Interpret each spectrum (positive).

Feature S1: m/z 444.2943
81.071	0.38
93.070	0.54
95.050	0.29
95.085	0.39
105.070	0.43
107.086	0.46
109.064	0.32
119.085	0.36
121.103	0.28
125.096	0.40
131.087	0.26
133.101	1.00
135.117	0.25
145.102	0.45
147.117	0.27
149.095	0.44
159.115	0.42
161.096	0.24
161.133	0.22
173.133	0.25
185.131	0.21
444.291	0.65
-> C23H42NO7+; most likely C23H38O7 as [M+NH4]+. No structure assigned. It comes off at 2.9 min.
Assigned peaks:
- 444.291 = C23H42NO7+ (precursor)
- 185.131 = C14H17+
- 173.133 = C13H17+
- 161.096 = C11H13O+
- 149.095 = C10H13O+
- 125.096 = C8H13O+
- 119.085 = C9H11+
- 109.064 = C7H9O+
- 107.086 = C8H11+
- 105.070 = C8H9+
- 95.085 = C7H11+
- 93.070 = C7H9+
- 81.071 = C6H9+

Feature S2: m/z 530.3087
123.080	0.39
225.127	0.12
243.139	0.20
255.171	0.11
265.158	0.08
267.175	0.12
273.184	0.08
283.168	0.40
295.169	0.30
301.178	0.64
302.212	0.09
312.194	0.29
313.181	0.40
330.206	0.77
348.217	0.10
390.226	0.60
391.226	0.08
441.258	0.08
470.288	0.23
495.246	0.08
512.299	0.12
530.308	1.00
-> Mass differences fit H2O to 512.299, C2H4O2 to 470.288. It comes off at 3.2 min.

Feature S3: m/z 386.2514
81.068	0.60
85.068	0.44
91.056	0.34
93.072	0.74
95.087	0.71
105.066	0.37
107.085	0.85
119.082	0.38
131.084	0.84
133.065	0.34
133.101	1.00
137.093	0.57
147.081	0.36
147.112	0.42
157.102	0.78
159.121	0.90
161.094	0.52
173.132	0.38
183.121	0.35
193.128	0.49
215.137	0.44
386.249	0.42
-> The ion is C20H36NO6+. Much of the strong signal is not assigned to this ion. It comes off at 3.1 min.

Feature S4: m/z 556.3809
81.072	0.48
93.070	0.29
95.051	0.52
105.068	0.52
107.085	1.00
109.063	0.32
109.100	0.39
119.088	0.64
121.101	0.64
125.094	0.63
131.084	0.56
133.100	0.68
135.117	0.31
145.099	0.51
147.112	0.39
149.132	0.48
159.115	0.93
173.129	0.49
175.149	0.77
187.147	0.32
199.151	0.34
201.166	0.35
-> By mass alone: 149.132 C11H17+, 131.084 C10H11+, 109.100 C8H13+, 107.085 C8H11+, 93.070 C7H9+. It comes off at 3.2 min.

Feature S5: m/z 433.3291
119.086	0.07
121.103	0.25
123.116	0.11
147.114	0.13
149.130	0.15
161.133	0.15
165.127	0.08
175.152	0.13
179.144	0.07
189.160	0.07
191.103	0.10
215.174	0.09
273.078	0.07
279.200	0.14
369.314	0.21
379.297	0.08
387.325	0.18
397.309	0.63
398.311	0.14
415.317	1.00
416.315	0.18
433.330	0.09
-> Ion formula probably C27H45O4+. Another ion of the same compound would help confirm this. It comes off at 3.0 min.
Assigned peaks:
- 433.330 = C27H45O4+ (precursor)
- 415.317 = C27H43O3+ (H2O lost)
- 397.309 = C27H41O2+ (2 H2O lost)
- 387.325 = C26H43O2+ (CH2O2 lost)
- 379.297 = C27H39O+ (3 H2O lost)
- 369.314 = C26H41O+ (CH2O2 + H2O lost)
- 179.144 = C12H19O+
- 165.127 = C11H17O+
- 123.116 = C9H15+
- 119.086 = C9H11+

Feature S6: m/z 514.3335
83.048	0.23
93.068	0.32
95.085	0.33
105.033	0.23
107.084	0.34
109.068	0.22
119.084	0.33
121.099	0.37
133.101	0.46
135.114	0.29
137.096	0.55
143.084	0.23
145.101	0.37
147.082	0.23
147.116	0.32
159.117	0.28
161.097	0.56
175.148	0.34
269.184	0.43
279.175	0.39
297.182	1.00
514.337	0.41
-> Ion formula probably C27H48NO8+. It comes off at 3.1 min.

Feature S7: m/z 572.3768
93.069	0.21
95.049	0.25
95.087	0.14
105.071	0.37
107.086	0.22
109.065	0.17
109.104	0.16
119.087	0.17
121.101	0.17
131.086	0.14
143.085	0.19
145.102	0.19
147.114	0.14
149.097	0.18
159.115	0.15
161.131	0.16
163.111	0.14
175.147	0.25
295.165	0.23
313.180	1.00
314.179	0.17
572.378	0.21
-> By mass alone: 143.085 C11H11+, 131.086 C10H11+, 109.065 C7H9O+, 107.086 C8H11+, 93.069 C7H9+. It comes off at 3.1 min.

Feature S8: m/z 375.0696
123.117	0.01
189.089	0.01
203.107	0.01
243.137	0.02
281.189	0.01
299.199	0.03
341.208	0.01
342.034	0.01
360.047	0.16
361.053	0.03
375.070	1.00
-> Ion formula probably C18H15O9+. It comes off at 2.8 min.
Assigned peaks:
- 375.070 = C18H15O9+ (precursor)
- 360.047 = C17H12O9+•

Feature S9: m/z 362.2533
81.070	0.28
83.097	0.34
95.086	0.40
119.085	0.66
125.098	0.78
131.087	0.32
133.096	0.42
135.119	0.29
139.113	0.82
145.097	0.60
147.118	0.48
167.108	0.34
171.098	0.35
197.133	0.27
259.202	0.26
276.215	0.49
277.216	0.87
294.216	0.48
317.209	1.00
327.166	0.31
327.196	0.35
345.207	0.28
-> Ion formula probably C18H36NO6+. This scan alone may not settle the call. It comes off at 3.0 min.

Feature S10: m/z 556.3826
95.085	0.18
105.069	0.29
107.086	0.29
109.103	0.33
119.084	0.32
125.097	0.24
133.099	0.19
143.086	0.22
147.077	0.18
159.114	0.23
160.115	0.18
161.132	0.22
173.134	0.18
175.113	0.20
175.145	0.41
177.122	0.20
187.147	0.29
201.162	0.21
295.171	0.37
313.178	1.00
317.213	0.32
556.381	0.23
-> Ion formula probably C30H54NO8+. It comes off at 3.0 min.

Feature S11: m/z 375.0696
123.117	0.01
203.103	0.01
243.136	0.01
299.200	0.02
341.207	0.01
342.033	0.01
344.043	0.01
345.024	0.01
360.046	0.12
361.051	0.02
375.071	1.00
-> Ranked ion formulas (unconfirmed): C16H15ClF3N2O3+ (55% of fragment height). By mass alone: 123.117 C9H15+. It comes off at 2.8 min.

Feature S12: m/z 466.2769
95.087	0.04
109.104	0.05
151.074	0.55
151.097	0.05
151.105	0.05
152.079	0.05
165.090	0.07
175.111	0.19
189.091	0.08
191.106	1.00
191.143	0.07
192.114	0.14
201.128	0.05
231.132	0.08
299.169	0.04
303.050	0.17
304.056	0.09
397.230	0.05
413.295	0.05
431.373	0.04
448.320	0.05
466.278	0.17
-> Ion formula probably C25H40NO7+. It comes off at 3.1 min.
Assigned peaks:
- 466.278 = C25H40NO7+ (precursor)
- 192.114 = C12H16O2+•
- 191.143 = C13H19O+
- 191.106 = C12H15O2+
- 189.091 = C12H13O2+
- 175.111 = C12H15O+
- 165.090 = C10H13O2+
- 151.074 = C9H11O2+

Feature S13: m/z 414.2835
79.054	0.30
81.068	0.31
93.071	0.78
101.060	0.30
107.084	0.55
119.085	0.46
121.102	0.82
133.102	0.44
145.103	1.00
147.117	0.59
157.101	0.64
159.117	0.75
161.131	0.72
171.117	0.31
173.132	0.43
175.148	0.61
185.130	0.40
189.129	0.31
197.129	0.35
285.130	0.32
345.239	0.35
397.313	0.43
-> Ion formula probably C22H40NO6+. This scan alone may not settle the call. It comes off at 2.9 min.

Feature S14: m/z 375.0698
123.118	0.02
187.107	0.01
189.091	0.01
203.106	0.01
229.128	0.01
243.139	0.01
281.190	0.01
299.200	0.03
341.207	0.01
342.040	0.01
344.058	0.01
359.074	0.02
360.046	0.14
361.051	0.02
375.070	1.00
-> Ion formula probably C18H15O9+. It comes off at 2.7 min.
Assigned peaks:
- 375.070 = C18H15O9+ (precursor)
- 360.046 = C17H12O9+•

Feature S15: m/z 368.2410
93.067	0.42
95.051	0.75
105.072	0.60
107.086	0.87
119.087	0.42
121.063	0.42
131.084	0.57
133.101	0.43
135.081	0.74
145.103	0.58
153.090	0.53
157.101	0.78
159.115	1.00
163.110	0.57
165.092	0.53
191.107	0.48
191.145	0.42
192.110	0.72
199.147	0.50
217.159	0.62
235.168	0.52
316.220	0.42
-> The ion is C20H34NO5+. It comes off at 2.9 min.

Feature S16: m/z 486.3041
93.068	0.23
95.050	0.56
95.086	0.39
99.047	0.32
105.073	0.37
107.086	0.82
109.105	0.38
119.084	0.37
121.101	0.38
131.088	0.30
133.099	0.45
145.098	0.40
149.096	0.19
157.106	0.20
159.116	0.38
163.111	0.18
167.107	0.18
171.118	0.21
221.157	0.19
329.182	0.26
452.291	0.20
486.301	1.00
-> By mass alone: 107.086 C8H11+. It comes off at 2.9 min.

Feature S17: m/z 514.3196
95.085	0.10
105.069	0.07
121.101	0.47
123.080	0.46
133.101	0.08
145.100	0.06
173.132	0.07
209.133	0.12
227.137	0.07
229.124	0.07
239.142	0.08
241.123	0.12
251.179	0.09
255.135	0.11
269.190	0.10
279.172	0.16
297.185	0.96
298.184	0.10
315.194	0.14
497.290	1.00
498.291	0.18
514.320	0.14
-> By mass alone: 173.132 C13H17+, 123.080 C8H11O+, 105.069 C8H9+, 95.085 C7H11+. It comes off at 2.9 min.

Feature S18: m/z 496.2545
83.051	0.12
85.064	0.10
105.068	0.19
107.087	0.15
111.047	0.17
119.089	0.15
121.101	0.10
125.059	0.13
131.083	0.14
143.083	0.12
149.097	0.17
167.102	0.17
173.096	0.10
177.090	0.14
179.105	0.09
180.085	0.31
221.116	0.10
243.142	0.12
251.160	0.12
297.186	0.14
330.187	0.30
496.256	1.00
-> Not annotated. It comes off at 2.9 min.

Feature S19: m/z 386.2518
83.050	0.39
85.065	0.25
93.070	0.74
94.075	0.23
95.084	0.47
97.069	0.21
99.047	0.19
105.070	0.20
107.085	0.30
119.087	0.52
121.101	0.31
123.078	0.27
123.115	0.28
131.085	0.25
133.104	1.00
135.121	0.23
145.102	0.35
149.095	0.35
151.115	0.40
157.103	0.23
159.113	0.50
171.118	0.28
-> The ion is C20H36NO6+. This scan alone may not settle the call. Much of the strong signal is not assigned to this ion. It comes off at 2.9 min.

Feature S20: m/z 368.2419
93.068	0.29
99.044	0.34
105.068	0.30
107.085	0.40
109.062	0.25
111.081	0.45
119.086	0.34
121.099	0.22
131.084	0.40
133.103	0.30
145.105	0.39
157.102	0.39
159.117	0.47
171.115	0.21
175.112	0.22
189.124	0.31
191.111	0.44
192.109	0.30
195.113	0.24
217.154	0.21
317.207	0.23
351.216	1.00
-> Ion formula probably C20H34NO5+. Much of the strong signal is not assigned to this ion. It comes off at 2.8 min.

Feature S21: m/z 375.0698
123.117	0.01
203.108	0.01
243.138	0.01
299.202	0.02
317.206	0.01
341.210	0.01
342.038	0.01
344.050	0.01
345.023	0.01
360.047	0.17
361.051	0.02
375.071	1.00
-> Ion formula probably C18H15O9+. It comes off at 2.8 min.
Assigned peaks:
- 375.071 = C18H15O9+ (precursor)
- 360.047 = C17H12O9+•
- 345.023 = C16H9O9+ (C2H6 lost)

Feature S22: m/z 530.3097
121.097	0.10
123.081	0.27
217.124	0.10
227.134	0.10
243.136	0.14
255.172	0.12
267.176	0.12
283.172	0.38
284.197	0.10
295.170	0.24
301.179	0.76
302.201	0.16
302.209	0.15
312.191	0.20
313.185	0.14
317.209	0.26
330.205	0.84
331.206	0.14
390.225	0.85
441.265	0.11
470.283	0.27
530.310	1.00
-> No confident match or formula. It comes off at 2.9 min.

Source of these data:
Source given for the study: eudicotyledons
MS platform: Maxis II q-TOF
Preparation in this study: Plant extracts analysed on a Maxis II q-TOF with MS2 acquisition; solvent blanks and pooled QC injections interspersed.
Title: Various plant parts
Accession: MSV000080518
